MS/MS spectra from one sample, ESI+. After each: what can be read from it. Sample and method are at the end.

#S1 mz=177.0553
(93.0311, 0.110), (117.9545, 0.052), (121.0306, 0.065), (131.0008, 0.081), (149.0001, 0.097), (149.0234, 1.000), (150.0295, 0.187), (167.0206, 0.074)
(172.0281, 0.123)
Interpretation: Composition C10H9O3+; not identified further. A better scan would help confirm this. Confidence 0.98. Elutes at 3.6 min.
Peaks: 149.0234: C8H5O3+ (loss of C2H4)
Ranked candidates for C10H10O4 [M+H-H2O]+: Monoethyl phthalate, CCOC(=O)c1ccccc1C(=O)O (0.32); other (0.68)

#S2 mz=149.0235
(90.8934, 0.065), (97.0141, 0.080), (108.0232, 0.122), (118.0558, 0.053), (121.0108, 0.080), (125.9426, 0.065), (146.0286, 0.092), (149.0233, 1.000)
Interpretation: Tentative composition C8H5O3+. A better scan would help confirm this. Elutes at 3.6 min.

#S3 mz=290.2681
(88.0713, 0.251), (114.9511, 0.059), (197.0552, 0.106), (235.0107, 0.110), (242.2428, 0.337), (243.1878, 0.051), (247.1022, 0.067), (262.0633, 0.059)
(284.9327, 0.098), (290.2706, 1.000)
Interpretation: Tentative composition C16H36NO3+. A better scan would help confirm this. Elutes at 3.5 min.

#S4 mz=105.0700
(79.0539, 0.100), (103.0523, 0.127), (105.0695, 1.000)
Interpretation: Composition C8H9+; not identified further. A better scan would help confirm this. Elutes at 3.4 min.

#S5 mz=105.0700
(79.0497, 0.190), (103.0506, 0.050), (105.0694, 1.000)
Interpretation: Composition C8H9+; not identified further. A better scan would help confirm this. Elutes at 1.8 min.

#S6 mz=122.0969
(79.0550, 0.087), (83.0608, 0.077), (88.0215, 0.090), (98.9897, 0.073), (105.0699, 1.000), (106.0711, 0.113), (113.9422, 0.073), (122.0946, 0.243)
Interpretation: Composition C8H12N+; not identified further. Class: Benzene and substituted derivatives. A better scan would help confirm this. Confidence 0.98. Elutes at 3.4 min.
Peaks: 79.0550: C6H7+ (loss of C2H5N); 105.0699: C8H9+ (loss of NH3); 122.0946: precursor

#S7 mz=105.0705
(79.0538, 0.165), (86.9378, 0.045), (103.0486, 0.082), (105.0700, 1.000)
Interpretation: Tentative composition C8H9+. Confidence 0.63. Elutes at 0.8 min.
Peaks: 79.0538: C6H7+ (loss of C2H2); 105.0700: precursor

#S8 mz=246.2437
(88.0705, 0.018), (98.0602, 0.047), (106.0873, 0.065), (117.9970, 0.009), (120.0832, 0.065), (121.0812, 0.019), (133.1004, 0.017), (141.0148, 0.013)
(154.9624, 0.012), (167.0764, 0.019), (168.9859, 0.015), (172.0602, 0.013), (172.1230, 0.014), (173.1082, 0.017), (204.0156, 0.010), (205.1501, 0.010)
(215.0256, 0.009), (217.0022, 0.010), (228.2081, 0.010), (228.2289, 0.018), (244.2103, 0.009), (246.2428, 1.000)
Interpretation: Composition C14H32NO2+; not identified further. A better scan would help confirm this. Elutes at 3.1 min.

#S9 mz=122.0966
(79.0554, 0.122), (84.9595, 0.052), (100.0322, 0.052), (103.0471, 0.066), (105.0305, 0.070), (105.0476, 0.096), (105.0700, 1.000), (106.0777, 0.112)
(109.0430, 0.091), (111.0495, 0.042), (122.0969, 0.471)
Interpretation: Composition C8H12N+; not identified further. A better scan would help confirm this. Confidence 0.98. Elutes at 0.6 min.
Peaks: 79.0554: C6H7+ (loss of C2H5N); 105.0700: C8H9+ (loss of NH3); 122.0969: precursor

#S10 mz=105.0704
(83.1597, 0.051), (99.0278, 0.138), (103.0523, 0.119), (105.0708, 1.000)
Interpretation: Tentative composition C8H9+. A better scan would help confirm this. Elutes at 3.9 min.

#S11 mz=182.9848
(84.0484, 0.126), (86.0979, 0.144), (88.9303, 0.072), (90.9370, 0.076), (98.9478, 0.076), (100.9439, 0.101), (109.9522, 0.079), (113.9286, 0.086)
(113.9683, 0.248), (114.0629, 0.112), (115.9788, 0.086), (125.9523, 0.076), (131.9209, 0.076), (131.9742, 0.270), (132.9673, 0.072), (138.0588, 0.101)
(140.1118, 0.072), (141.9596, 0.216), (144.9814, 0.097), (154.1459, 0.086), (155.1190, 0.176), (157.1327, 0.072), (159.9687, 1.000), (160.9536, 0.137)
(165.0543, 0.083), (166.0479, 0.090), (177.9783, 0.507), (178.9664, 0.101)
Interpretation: Likely inorganic or metal-containing ion. A better scan would help confirm this. Confidence 0.78. Elutes at 1.3 min.

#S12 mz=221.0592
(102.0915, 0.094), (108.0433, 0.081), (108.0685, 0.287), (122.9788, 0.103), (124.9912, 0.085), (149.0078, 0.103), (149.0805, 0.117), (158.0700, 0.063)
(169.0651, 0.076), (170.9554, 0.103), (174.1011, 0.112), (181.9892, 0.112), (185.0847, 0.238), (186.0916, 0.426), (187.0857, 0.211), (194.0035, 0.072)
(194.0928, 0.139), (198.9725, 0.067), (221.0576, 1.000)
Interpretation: Composition C10H10ClN4+; not identified further. A better scan would help confirm this. Elutes at 0.8 min.

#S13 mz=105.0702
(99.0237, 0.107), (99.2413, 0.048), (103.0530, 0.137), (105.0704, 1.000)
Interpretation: Tentative composition C8H9+. A better scan would help confirm this. Elutes at 1.2 min.

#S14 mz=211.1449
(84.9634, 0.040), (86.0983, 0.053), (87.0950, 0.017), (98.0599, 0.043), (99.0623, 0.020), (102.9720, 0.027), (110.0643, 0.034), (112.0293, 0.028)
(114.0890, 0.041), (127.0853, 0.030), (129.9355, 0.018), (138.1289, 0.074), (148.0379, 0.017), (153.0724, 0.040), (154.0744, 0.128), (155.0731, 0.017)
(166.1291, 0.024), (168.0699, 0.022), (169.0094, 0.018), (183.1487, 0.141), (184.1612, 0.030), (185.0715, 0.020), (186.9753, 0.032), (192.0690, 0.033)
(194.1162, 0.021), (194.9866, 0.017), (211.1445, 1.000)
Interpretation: [M+H]+ of C11H18N2O2; a weak lead is Cyclo(proline-leucine), CC(C)CC1NC(=O)C2CCCN2C1=O or something close to it. Elutes at 2.3 min.

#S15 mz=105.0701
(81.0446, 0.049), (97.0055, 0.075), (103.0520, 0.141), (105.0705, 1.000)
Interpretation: Composition C8H9+; not identified further. A better scan would help confirm this. Elutes at 2.8 min.

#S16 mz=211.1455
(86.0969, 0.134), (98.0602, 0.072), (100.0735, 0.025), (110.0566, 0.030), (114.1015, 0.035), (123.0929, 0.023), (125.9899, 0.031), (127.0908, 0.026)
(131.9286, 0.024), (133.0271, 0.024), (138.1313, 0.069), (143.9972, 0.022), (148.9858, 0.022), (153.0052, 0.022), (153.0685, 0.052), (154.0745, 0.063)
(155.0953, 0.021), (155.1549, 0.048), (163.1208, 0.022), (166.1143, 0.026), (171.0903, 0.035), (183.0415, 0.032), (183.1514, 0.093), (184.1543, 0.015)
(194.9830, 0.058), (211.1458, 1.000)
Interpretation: [M+H]+ of C11H18N2O2; a weak lead is Cyclo(proline-leucine), CC(C)CC1NC(=O)C2CCCN2C1=O or something close to it. Elutes at 3.3 min.

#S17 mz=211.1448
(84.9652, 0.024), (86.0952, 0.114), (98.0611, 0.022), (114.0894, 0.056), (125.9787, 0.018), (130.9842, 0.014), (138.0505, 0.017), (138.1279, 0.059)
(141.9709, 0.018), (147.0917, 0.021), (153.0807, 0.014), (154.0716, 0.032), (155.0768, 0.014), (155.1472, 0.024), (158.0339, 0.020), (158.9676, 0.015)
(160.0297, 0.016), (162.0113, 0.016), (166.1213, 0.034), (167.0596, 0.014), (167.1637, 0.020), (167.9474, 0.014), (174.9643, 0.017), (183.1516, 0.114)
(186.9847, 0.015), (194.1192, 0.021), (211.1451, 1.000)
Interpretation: [M+H]+ of C11H18N2O2; a weak lead is Cyclo(proline-leucine), CC(C)CC1NC(=O)C2CCCN2C1=O or something close to it. Elutes at 0.6 min.

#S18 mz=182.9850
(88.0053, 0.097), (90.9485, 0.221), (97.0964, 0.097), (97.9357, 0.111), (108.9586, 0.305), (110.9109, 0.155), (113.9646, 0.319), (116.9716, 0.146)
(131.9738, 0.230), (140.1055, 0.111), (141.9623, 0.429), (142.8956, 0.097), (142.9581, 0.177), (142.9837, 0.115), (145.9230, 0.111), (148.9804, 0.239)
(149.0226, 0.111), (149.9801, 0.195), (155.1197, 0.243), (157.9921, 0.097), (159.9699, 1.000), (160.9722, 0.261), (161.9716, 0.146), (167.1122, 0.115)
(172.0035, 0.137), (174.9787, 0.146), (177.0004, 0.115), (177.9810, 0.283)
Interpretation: Likely inorganic or metal-containing ion. A better scan would help confirm this. Confidence 0.78. Elutes at 1.8 min.

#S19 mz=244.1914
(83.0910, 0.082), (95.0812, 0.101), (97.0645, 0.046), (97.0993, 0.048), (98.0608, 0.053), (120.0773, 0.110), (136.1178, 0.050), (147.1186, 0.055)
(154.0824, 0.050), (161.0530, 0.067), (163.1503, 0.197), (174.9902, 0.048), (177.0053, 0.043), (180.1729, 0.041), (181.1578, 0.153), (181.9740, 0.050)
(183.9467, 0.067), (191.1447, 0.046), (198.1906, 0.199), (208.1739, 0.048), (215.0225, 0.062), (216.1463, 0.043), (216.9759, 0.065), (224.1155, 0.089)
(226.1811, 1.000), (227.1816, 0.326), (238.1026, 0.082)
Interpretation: [M+H]+ of C13H25NO3; a weak lead is N-Undecanoylglycine, CCCCCCCCCCC(=O)NCC(=O)O or something close to it. Confidence 0.57. Elutes at 3.1 min.
Peaks: 97.0645: C6H9O+; 97.0993: C7H13+; 98.0608: C5H8NO+; 180.1729: C12H22N+ (loss of CH2O2 + H2O); 181.1578: C12H21O+ (loss of CH5NO2); 226.1811: C13H24NO2+ (loss of H2O)
Ranked candidates for C13H25NO3 [M+H]+: N-Undecanoylglycine, CCCCCCCCCCC(=O)NCC(=O)O (0.43); other (0.57)

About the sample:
MS platform: maXis 4G
Study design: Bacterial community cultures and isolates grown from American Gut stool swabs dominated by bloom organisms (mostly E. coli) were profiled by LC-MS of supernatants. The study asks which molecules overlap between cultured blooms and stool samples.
Run type: blank
Project: AMG Bloom Attack
Tags: bacteria, cultures, bloom
